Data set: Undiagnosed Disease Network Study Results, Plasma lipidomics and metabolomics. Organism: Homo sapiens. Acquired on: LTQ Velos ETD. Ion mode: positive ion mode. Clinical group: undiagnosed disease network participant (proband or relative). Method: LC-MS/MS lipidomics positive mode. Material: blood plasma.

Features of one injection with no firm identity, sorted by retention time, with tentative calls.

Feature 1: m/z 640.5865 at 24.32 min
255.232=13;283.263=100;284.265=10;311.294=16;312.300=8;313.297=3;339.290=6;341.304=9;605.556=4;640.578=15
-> Best ion formula, uncertain: C39H78NO5+.
Assigned peaks: 255.232 C16H31O2+; 283.263 C18H35O2+; 311.294 C20H39O2+; 339.290 C21H39O3+; 341.304 C21H41O3+

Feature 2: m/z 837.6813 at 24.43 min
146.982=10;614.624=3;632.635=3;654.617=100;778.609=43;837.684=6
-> Likely the lipid SM 42:1;O2 (C47H95N2O6P, [M+Na]+). (p = 0.83).
Assigned peaks: 146.982 C2H5NaO4P+; 778.609 C44H86NNaO6P+ (C3H9N lost); 837.684 C47H95N2NaO6P+ precursor

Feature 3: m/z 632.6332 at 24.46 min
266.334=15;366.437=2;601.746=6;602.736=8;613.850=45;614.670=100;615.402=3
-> Reads as inorganic or metal-containing ion. (p = 0.65)

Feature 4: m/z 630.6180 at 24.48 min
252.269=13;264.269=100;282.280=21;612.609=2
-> Tentatively the lipid Cer 42:2;O2 (C42H81NO3, [M+H-H2O]+). (p = 0.67).
Assigned peaks: 252.269 C17H34N+; 264.269 C18H34N+; 282.280 C18H36NO+

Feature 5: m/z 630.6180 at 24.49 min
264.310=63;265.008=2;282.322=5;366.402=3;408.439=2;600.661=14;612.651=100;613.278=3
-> Ion formula C42H80NO2+; adduct and structure open. This scan alone may not settle the call. Much of the strong signal is not assigned to this ion.

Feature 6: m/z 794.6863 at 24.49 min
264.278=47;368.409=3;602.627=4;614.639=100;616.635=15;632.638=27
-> Ion formula C48H92NO7+; adduct and structure open. This scan alone may not settle the call.

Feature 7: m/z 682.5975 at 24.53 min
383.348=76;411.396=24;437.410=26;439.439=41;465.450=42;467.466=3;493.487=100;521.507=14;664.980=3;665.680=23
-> Best ion formula, uncertain: C41H80NO6+.

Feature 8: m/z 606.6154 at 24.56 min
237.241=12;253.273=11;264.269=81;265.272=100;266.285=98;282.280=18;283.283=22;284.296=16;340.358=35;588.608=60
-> Best ion formula, uncertain: C40H80NO2+. This scan alone may not settle the call. (p = 0.69).
Assigned peaks: 264.269 C18H34N+; 266.285 C18H36N+; 282.280 C18H36NO+; 284.296 C18H38NO+; 340.358 C22H46NO+; 588.608 C40H78NO+ (H2O lost)
Ranked candidates for C40H79NO2 [M+H]+: N-[(E,2S,3R)-3-hydroxyoctadec-4-en-2-yl]docosanamide, CCCCCCCCCCCCCC=CC(O)C(C)NC(=O)CCCCCCCCCCCCCCCCCCCCC, p=0.26; other, p=0.74

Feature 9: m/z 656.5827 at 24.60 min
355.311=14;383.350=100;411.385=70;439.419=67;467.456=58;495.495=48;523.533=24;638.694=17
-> Best ion formula, uncertain: C39H78NO6+. This scan alone may not settle the call.

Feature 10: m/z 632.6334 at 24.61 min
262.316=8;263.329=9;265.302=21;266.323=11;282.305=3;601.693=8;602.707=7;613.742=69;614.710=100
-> Ion formula C42H82NO2+; adduct and structure open. This scan alone may not settle the call. Much of the strong signal is not assigned to this ion.

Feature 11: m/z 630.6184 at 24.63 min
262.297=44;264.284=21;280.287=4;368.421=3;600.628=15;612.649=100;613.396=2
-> Ion formula C42H80NO2+; adduct and structure open. This scan alone may not settle the call. Much of the strong signal is not assigned to this ion.

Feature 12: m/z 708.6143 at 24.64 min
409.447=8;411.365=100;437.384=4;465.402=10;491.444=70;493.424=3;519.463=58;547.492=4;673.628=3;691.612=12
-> Best ion formula, uncertain: C43H82NO6+. This scan alone may not settle the call.

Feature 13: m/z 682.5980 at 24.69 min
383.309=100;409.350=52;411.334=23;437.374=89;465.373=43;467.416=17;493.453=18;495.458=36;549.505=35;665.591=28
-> Best ion formula, uncertain: C41H80NO6+.

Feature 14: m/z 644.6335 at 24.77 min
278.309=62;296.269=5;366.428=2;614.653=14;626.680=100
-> Ion formula C43H82NO2+; adduct and structure open. This scan alone may not settle the call. Much of the strong signal is not assigned to this ion.

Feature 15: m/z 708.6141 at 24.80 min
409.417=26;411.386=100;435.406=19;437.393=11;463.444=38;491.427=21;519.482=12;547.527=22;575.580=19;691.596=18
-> Ion formula C43H82NO6+; adduct and structure open. This scan alone may not settle the call.

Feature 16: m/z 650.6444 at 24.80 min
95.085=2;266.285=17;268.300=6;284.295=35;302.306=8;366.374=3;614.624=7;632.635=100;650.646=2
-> Tentatively the lipid Cer 42:1;O2 (C42H83NO3, [M+H]+). (p = 0.67).
Assigned peaks: 266.285 C18H36N+; 268.300 C18H38N+; 284.295 C18H38NO+; 302.306 C18H40NO2+; 614.624 C42H80NO+ (2 H2O lost); 632.635 C42H82NO2+ (H2O lost); 650.646 C42H84NO3+ precursor

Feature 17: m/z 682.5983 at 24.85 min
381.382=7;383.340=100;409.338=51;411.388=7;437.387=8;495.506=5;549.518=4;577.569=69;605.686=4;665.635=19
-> Best ion formula, uncertain: C41H80NO6+.

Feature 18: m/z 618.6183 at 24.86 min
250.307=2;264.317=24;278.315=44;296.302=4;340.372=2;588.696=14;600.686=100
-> Reads as inorganic or metal-containing ion. This scan alone may not settle the call. (p = 0.78)

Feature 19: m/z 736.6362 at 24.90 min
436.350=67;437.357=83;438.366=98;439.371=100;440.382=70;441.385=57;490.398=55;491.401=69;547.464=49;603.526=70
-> Unassigned.

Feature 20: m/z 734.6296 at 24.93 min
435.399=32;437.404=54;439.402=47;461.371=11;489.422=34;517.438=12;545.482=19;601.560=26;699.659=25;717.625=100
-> Best ion formula, uncertain: C45H84NO6+. This scan alone may not settle the call. (p = 0.73).
Assigned peaks: 545.482 C35H63NO3+•; 601.560 C43H71N+•; 717.625 C45H83NO5+•

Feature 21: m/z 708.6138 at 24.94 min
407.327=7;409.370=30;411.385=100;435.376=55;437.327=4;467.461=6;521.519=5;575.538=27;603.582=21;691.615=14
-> Ion formula C43H82NO6+; adduct and structure open. This scan alone may not settle the call.

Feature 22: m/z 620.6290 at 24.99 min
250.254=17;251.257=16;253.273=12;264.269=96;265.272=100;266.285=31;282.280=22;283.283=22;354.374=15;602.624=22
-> Reads as inorganic or metal-containing ion. This scan alone may not settle the call. (p = 0.78)

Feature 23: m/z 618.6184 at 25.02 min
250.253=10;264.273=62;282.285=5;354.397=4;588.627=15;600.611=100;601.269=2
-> Best ion formula, uncertain: C41H80NO2+. This scan alone may not settle the call.

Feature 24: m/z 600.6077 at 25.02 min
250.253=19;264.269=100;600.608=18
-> Best ion formula, uncertain: C41H78NO+. Another ion of the same compound would help confirm this. (p = 0.68).
Assigned peaks: 250.253 C17H32N+; 264.269 C18H34N+; 600.608 C41H78NO+ precursor

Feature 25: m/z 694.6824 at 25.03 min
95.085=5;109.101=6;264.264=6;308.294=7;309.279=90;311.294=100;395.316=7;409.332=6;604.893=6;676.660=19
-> Fragments with one fitting formula: 109.101 C8H13+, 95.085 C7H11+. Formula candidates: C43H88N3O3+ (score 0.23, explains 46%).

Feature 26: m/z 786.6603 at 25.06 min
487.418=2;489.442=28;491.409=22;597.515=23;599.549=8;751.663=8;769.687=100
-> Ion formula C49H88NO6+; adduct and structure open. This scan alone may not settle the call. Much of the strong signal is not assigned to this ion.

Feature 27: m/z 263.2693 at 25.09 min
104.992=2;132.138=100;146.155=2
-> Best ion formula, uncertain: C14H35N2O2+. (p = 0.74).
Assigned peaks: 132.138 C7H18NO+ (C7H17NO lost)

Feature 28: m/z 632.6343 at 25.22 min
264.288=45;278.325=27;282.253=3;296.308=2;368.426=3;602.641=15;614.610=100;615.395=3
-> Ion formula C42H82NO2+; adduct and structure open. This scan alone may not settle the call. Much of the strong signal is not assigned to this ion.

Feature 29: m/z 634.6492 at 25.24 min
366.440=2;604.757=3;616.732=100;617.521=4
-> Best ion formula, uncertain: C42H84NO2+. Much of the strong signal is not assigned to this ion.

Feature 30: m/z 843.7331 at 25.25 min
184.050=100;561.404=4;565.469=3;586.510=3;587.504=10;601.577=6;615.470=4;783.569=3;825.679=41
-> Likely the lipid SM 44:1;O2 (C49H99N2O6P, [M+H]+). This scan alone may not settle the call. (p = 0.74).
Assigned peaks: 561.404 C29H58N2O6P+
